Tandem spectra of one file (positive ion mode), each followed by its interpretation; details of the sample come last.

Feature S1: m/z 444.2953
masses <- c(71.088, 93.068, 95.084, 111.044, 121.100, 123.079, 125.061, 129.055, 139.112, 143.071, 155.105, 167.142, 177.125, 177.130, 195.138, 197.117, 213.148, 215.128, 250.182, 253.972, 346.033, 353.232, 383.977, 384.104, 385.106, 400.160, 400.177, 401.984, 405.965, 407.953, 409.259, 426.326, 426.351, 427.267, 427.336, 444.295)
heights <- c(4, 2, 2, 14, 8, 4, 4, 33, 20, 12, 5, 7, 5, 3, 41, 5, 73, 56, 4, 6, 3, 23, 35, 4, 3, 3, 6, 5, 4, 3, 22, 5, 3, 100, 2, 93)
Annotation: Precursor loses H2O + NH3 to 409.259, C3H9NO2 to 353.232. Formula candidates: C23H42NO7+ (score 0.89, explains 74%). If right, neutral C23H38O7, [M+NH4]+. RT = 0.6 min

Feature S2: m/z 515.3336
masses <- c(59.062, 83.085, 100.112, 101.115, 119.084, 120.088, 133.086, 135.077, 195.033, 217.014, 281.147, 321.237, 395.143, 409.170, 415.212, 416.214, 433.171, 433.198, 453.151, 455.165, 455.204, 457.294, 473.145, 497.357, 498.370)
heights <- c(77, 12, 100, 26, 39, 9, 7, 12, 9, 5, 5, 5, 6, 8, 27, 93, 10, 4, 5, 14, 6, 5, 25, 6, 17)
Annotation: Small ions: 100.112 C6H14N+, 83.085 C6H11+. RT = 0.9 min

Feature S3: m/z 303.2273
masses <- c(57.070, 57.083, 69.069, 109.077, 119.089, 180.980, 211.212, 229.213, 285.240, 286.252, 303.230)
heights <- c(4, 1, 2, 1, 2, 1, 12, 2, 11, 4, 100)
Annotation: Ion formula probably C18H32NaO2+. This ion alone may not settle the call. RT = 2.0 min

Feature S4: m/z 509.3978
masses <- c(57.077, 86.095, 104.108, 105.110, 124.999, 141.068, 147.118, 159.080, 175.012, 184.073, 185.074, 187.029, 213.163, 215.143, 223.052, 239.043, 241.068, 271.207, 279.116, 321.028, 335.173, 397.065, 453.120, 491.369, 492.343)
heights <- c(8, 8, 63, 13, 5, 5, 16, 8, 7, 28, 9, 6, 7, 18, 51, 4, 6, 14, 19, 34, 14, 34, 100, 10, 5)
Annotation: Small ions: 147.118 C11H15+, 104.108 C5H14NO+, 86.095 C5H12N+. Commonly read as 104.108 (choline), though other structures fit. RT = 2.2 min

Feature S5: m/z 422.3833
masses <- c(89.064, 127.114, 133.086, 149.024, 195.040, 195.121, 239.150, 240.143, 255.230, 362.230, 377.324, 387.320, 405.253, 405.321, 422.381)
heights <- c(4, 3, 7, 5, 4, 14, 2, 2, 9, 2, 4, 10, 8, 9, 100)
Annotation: Precursor loses C2H7N to 377.324. Ion C23H52NO5+, likely [M+NH4]+ of C23H48O5; structure open. RT = 2.2 min

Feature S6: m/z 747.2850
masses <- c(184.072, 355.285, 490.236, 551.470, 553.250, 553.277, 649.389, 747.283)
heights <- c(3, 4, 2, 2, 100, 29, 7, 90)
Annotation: Formula candidates: C37H47O16+ (score 0.40, explains 83%). RT = 2.4 min

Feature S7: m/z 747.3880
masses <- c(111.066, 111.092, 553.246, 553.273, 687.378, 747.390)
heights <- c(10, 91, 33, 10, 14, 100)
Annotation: Small ions: 111.092 C6H11N2+, 111.066 C4H7N4+. RT = 2.7 min

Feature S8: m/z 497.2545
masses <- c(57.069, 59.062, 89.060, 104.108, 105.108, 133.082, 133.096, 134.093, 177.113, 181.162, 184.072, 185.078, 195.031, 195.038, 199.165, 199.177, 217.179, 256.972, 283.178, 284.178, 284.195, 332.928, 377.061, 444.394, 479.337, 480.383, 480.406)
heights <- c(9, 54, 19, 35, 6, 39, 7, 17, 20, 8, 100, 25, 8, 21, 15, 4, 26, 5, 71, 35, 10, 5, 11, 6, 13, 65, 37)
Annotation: Small ions: 104.108 C5H14NO+, 89.060 C4H9O2+, 57.069 C4H9+. Commonly read as 104.108 (choline), 89.060 (polyethylene glycol unit), though other structures fit. RT = 3.0 min

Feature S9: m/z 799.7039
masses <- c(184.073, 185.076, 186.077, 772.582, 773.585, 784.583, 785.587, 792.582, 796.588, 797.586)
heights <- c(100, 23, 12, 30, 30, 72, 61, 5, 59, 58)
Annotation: Likely the lipid SM 42:0;O2 (C47H97N2O6P, [M+H-H2O]+). RT = 6.7 min

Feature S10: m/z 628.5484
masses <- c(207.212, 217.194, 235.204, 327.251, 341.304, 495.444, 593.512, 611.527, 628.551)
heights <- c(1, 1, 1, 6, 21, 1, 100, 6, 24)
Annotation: Precursor loses H2O + NH3 to 593.512. Ion formula probably C37H74NO6+. RT = 6.9 min

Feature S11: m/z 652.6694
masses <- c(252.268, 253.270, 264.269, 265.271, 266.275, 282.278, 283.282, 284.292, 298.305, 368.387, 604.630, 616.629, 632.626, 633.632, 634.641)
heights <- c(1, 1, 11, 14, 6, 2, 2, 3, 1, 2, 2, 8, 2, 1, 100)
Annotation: Formula candidates: C46H86N+ (score 0.09, explains 41%). RT = 9.0 min

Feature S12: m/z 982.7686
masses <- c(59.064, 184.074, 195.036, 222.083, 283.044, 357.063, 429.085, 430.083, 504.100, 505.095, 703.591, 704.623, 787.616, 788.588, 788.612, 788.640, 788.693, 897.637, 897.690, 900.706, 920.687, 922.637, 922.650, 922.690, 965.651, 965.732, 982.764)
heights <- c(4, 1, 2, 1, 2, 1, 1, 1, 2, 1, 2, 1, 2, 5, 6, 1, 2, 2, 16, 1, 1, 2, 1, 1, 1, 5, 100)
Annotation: A weak lead: PS O-50:5, C56H102NO9P, [M+NH4]+. The selected precursor is its M+1 isotope peak. Estimated probability 0.66. RT = 9.7 min

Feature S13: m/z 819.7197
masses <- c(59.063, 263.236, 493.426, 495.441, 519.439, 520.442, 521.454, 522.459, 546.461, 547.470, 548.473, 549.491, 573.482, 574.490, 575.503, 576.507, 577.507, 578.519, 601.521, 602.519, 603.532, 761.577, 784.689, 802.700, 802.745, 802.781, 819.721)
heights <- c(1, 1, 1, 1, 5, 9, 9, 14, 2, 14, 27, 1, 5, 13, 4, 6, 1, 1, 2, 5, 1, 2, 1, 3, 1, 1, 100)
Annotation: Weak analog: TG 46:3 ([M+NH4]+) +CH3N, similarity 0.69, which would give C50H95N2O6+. RT = 9.9 min

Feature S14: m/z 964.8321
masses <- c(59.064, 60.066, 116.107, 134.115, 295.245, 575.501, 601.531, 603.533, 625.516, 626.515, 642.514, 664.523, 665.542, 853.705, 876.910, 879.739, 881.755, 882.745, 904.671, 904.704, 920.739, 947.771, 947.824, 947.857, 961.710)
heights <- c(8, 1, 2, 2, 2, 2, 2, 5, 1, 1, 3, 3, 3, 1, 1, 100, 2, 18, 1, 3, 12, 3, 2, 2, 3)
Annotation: Ion formula probably C62H110NO6+. RT = 10.4 min

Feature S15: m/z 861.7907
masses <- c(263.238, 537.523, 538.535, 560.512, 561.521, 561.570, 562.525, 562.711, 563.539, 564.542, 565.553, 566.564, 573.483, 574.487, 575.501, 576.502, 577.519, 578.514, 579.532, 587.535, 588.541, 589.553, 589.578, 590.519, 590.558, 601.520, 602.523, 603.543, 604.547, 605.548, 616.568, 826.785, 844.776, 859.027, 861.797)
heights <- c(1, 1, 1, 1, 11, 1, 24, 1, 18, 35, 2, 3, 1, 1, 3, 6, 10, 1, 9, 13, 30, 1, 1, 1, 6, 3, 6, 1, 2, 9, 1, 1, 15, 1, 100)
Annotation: Ion formula probably C55H105O6+. This ion alone may not settle the call. RT = 10.9 min

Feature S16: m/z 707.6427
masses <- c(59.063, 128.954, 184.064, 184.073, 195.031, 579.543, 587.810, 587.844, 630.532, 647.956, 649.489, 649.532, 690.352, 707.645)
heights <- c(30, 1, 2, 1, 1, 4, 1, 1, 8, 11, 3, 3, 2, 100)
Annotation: Ion formula probably C47H83N2O2+. This ion alone may not settle the call. RT = 14.4 min

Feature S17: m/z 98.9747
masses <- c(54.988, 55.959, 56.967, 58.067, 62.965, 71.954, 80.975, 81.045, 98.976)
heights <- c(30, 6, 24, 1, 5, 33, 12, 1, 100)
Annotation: Likely inorganic or metal-containing ion. Estimated probability 0.80. RT = 18.0 min

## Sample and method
Source: Homo sapiens
Run details: method: positive mode QTOF; clinical group: healthy control; material: fasted plasma
Study: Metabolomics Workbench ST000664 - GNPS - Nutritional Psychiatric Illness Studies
